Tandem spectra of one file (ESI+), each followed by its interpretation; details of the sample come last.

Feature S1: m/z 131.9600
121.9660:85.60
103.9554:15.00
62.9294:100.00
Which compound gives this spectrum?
Likely inorganic or metal-containing ion. Retention 13.8 min.

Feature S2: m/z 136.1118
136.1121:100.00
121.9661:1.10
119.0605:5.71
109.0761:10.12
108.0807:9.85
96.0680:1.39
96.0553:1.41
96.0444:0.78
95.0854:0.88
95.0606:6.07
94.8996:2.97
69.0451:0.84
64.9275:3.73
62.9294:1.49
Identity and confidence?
Ion formula probably C9H14N+. This spectrum alone may not be enough to confirm it. Retention 13.8 min.

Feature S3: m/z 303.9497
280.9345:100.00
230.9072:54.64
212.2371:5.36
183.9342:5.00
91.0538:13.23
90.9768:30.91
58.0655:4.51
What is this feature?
Likely inorganic or metal-containing ion. Retention 13.9 min.

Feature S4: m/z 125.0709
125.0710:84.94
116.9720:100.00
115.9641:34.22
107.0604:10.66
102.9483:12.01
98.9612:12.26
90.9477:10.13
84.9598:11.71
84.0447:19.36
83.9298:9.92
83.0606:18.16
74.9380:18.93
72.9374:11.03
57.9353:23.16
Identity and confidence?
Ion formula probably C6H9N2O+. Retention 10.5 min.

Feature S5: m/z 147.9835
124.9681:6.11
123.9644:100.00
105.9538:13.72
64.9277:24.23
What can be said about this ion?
Likely inorganic or metal-containing ion. Retention 10.7 min.

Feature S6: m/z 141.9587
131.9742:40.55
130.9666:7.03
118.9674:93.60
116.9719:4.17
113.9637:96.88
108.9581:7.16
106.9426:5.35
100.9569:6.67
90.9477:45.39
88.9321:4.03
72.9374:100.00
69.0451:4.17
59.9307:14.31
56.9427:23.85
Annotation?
Likely inorganic or metal-containing ion. Retention 10.4 min.

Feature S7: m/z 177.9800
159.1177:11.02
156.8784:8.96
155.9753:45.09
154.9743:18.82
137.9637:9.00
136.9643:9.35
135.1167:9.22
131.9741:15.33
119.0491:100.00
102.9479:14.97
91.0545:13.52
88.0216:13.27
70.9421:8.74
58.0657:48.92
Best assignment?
Likely inorganic or metal-containing ion. Retention 10.2 min.

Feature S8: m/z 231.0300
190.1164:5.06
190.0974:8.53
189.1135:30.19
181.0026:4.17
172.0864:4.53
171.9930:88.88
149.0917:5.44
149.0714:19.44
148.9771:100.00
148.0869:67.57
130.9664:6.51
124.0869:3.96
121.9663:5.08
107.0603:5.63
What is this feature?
Probably not a sample metabolite as such: iron adduct ion, FeC6H13N3O3+. Retention 13.9 min.

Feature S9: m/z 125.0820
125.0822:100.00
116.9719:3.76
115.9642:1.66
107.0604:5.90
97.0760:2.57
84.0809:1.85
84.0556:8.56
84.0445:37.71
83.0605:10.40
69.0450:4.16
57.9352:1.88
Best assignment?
Ion formula probably C5H9N4+. Retention 13.7 min.

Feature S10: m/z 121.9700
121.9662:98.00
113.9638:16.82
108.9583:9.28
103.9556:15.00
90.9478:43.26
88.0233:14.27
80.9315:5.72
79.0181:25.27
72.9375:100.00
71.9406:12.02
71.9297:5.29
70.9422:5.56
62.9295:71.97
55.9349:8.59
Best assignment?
Likely inorganic or metal-containing ion. Retention 10.2 min.

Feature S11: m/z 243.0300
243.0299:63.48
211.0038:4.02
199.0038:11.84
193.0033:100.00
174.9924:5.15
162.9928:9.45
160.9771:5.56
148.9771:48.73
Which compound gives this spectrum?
Likely metal adduct ion. Retention 13.8 min.

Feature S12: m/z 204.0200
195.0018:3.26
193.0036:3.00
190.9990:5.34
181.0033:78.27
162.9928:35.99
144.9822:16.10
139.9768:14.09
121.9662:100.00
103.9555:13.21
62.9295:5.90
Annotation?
Likely metal adduct ion. Retention 13.8 min.

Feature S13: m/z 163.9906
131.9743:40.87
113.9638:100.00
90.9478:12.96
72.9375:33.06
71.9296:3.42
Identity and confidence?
Likely inorganic or metal-containing ion. Retention 10.3 min.

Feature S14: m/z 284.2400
284.2405:100.00 [C17H34NS+ (precursor)]
174.1292:5.01
116.0531:25.49 [C5H10NS+]
104.1413:5.27
93.0368:8.61
What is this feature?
Ion formula probably C17H34NS+. Retention 10.6 min.

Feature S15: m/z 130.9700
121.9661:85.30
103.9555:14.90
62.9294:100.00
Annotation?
Likely inorganic or metal-containing ion. Retention 13.8 min.

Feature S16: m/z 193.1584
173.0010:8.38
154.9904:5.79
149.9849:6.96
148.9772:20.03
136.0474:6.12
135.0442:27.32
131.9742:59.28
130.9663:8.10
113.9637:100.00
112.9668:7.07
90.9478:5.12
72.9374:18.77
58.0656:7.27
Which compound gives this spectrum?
Ion formula probably C13H21O+. Another ion of the same compound would help confirm this. Much of the strong signal is not assigned to this ion. Retention 10.4 min.

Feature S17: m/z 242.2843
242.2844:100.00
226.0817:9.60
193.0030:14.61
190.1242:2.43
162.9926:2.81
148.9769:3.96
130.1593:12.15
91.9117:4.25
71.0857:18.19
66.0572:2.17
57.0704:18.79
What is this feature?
Formula: undetermined. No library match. Retention 10.4 min.

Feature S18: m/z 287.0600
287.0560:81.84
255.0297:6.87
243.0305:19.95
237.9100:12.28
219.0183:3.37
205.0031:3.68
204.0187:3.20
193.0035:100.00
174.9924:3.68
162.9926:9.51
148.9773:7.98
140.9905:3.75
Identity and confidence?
Probably not a sample metabolite as such: iron adduct ion, FeC14H17NO2+. Retention 13.8 min.

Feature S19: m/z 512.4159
481.5424:7.00
133.0859:41.99 [C6H13O3+]
89.0597:100.00 [C4H9O2+]
85.1012:10.43 [C6H13+]
71.0861:11.93 [C5H11+]
57.0703:7.68 [C4H9+]
Annotation?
Tentatively Dodecylheptaglycol, CCCCCCCCCCCCOCCOCCOCCOCCOCCOCCOCCO or a related isomer (C26H54O8, [M+NH4]+). Class: Organooxygen compounds. Retention 10.7 min.
Candidates for C26H54O8 [M+NH4]+, with the chance of each: 51% Dodecylheptaglycol, CCCCCCCCCCCCOCCOCCOCCOCCOCCOCCOCCO | 49% not listed

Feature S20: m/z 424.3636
273.9158:7.53
239.1493:12.44 [C10H23O6+]
219.7988:6.92
148.1952:7.12
133.0859:36.01
124.9930:6.52
114.9911:7.37
89.0599:100.00
85.1013:10.59 [C6H13+]
71.0859:29.15 [C5H11+]
57.0704:14.12 [C4H9+]
What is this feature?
Tentatively Laureth-5, CCCCCCCCCCCCOCCOCCOCCOCCOCCO or a related isomer (C22H46O6, [M+NH4]+). Class: Organooxygen compounds. Retention 10.7 min.
Candidates for C22H46O6 [M+NH4]+, with the chance of each: 66% Laureth-5, CCCCCCCCCCCCOCCOCCOCCOCCOCCO | 7% CCCCCC(C)CCCCCOCCOCCOCCOCCOCCO | 6% CCCCCCCCC(C)CCOCCOCCOCCOCCOCCO | 3% CCCCCCC(C)CCCCOCCOCCOCCOCCOCCO | 18% not listed

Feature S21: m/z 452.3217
317.1954:42.63
261.1339:6.08
255.1588:13.83
217.1073:28.96 [C10H17O5+]
173.0808:7.05 [C8H13O4+]
163.1330:100.00 [C8H19O3+ from *OCCOCCOCCCC]
157.0858:14.26 [C8H13O3+]
155.0704:81.59 [C8H11O3+]
145.1224:81.79 [C8H17O2+ from *CCOCCOCCCC]
111.0439:15.91 [C6H7O2+]
107.0705:26.46 [C4H11O3+]
101.0963:13.39 [C6H13O+ from *CCOCCCC]
89.0598:96.83 [C4H9O2+]
57.0704:13.89 [C4H9+ from *CCCC]
Identity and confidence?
Likely Bis[2-(2-butoxyethoxy)ethyl] hexandioate, CCCCOCCOCCOC(=O)CCCCC(=O)OCCOCCOCCCC (C22H42O8, [M+NH4]+). Retention 10.6 min.
Candidates for C22H42O8 [M+NH4]+, with the chance of each: 71% Bis[2-(2-butoxyethoxy)ethyl] hexandioate, CCCCOCCOCCOC(=O)CCCCC(=O)OCCOCCOCCCC | 3% bis[2-(2-butoxyethoxy)ethyl] 2-propylpropanedioate, CCCCOCCOCCOC(=O)C(CCC)C(=O)OCCOCCOCCCC | 26% not listed

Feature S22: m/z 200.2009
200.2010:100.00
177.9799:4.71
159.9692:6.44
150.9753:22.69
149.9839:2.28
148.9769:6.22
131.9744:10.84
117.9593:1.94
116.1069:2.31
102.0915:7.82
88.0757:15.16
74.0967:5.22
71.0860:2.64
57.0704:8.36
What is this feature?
Likely formula C12H25NO ([M+H]+, ion C12H26NO+). Retention 10.5 min.

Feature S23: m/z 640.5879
624.6125:7.64
472.8547:7.64
311.2943:12.39 [C20H39O2+]
303.1027:6.92
283.2627:100.00 [C18H35O2+]
255.2321:30.62 [C16H31O2+]
217.2678:7.02
Annotation?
Ion formula probably C39H78NO5+. Retention 10.4 min.

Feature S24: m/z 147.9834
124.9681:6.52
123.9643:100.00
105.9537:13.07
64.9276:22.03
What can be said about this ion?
Likely inorganic or metal-containing ion. Retention 13.1 min.

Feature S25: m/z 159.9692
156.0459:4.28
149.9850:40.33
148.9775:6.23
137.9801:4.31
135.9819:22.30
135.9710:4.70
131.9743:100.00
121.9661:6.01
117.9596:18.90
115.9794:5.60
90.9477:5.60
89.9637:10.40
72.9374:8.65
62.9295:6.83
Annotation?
Likely inorganic or metal-containing ion. Retention 10.6 min.

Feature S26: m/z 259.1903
230.8772:4.61
147.0651:85.45 [C6H11O4+]
129.0546:100.00 [C6H9O3+]
111.0440:71.63 [C6H7O2+]
102.9941:4.44
101.0596:97.36 [C5H9O2+]
83.0491:7.45 [C5H7O+]
71.0857:26.07 [C5H11+]
57.0704:25.66 [C4H9+]
55.0547:17.69 [C4H7+]
Best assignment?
Likely Mono(2-ethylhexyl) adipate, CCCCC(CC)COC(=O)CCCCC(=O)O or a close isomer (C14H26O4, [M+H]+). Class: Fatty Acyls. Retention 10.9 min.
Candidates for C14H26O4 [M+H]+, with the chance of each: 20% Mono(2-ethylhexyl) adipate, CCCCC(CC)COC(=O)CCCCC(=O)O | 4% Diisobutyl adipate, CC(C)COC(=O)CCCCC(=O)OCC(C)C | 76% not listed

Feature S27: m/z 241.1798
149.9664:6.32
147.0650:6.40
129.0547:28.47 [C6H9O3+]
111.0440:58.89 [C6H7O2+]
101.0598:100.00 [C5H9O2+]
91.9132:6.85
83.0492:26.68 [C5H7O+]
71.0856:21.84 [C5H11+]
58.9403:4.71
57.0703:14.65 [C4H9+]
55.0547:28.69 [C4H7+]
What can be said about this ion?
Tentatively dibutyladipate, CCCCOC(=O)CCCCC(=O)OCCCC (C14H26O4, [M+H-H2O]+). Retention 11.0 min.
Candidates for C14H26O4 [M+H-H2O]+, with the chance of each: 50% dibutyladipate, CCCCOC(=O)CCCCC(=O)OCCCC | 10% Diisobutyl adipate, CC(C)COC(=O)CCCCC(=O)OCC(C)C | 5% 6-octoxy-6-oxohexanoic acid, CCCCCCCCOC(=O)CCCCC(=O)O | 5% Mono(2-ethylhexyl) adipate, CCCCC(CC)COC(=O)CCCCC(=O)O | 30% not listed

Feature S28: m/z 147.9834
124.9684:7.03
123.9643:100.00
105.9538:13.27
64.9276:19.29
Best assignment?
Likely inorganic or metal-containing ion. Retention 12.6 min.

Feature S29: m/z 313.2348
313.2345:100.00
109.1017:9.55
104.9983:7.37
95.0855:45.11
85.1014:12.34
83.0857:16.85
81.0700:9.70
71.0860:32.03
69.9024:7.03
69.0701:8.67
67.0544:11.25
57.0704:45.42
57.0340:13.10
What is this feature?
Formula: undetermined. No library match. Retention 10.6 min.

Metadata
Mass spectrometer: Q Exactive
Method: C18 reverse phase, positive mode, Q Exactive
Run type: blank
Study: ONR Primary - Stool
